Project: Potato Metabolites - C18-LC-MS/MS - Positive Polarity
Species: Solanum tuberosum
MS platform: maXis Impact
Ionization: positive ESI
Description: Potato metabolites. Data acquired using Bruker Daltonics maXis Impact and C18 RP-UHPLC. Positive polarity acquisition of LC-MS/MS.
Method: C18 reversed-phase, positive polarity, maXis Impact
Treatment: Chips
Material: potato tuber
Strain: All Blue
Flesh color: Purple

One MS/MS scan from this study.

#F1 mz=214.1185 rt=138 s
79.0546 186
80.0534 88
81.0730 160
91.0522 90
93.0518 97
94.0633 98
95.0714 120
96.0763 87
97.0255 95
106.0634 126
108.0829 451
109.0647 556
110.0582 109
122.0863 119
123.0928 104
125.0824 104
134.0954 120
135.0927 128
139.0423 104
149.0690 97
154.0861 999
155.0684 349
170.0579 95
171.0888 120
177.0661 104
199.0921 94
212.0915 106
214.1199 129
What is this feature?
Ion formula probably C9H16N3O3+. This ion alone may not settle the call.
Fragment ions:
m/z 214.1199 C9H16N3O3+ precursor
m/z 155.0684 C6H9N3O2+•
m/z 154.0861 C8H12NO2+ (loss of CH4N2O)
m/z 135.0927 C8H11N2+ (loss of CH5NO3)
m/z 123.0928 C7H11N2+ (loss of C2H5NO3)
m/z 109.0647 C7H9O+
m/z 79.0546 C6H7+
